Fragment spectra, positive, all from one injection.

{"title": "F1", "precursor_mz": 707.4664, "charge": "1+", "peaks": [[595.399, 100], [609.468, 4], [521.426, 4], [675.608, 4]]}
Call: Ion formula probably C38H69NaO8P+. Another ion of the same compound would help confirm this. Eluted at 46.5 min. CE 35.

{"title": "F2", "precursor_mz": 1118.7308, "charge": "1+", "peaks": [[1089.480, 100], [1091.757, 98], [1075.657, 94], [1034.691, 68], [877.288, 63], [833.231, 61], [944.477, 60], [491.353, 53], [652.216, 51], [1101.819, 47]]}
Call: Ion formula probably C60H96N9O11+. Another ion of the same compound would help confirm this. Eluted at 46.6 min. CE 35.

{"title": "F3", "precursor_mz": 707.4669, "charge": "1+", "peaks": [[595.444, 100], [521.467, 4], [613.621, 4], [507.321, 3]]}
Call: A weak lead: PA 35:3, C38H69O8P, [M+Na]+. Another ion of the same compound would help confirm this. Eluted at 46.5 min. CE 35.

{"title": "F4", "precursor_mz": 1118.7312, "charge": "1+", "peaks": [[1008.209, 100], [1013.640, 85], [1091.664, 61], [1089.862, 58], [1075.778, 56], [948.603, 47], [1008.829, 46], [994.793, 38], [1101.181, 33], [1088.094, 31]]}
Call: Ion formula probably C60H96N9O11+. Another ion of the same compound would help confirm this. Some main peaks are unassigned, so the spectrum may be mixed. Eluted at 46.5 min. CE 35.

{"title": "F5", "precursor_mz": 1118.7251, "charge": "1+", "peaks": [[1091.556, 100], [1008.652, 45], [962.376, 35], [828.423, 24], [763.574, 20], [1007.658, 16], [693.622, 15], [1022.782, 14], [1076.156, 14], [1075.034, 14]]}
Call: Ion formula probably C60H96N9O11+. Another ion of the same compound would help confirm this. Some main peaks are unassigned, so the spectrum may be mixed. Eluted at 46.7 min. CE 35.

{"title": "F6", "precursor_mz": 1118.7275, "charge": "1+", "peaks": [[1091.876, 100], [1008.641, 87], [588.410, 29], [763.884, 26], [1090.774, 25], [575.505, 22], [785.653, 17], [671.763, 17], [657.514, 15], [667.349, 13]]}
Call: Ion formula probably C60H96N9O11+. Another ion of the same compound would help confirm this. Some main peaks are unassigned, so the spectrum may be mixed. Eluted at 46.6 min. CE 35.

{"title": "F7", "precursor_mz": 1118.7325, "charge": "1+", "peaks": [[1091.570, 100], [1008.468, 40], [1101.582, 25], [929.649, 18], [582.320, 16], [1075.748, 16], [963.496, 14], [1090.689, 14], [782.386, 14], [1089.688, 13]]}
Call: Ion formula probably C60H96N9O11+. Another ion of the same compound would help confirm this. Some main peaks are unassigned, so the spectrum may be mixed. Eluted at 46.6 min. CE 35.

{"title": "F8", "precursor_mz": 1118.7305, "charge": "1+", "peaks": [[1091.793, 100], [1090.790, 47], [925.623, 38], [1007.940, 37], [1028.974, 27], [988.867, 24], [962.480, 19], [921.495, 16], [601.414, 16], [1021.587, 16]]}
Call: Ion formula probably C60H96N9O11+. Another ion of the same compound would help confirm this. Some main peaks are unassigned, so the spectrum may be mixed. Eluted at 46.6 min. CE 35.

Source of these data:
Study organism: Brassica oleracea var. capitata
Mass spectrometer: LTQ-FT (Thermo Fisher Scientific)
This injection: tissue: leaf; cultivar: K7-705; organism: Brassica oleracea var. capitata
Data set: Comparison of leaf metabolites among cabbage varieties
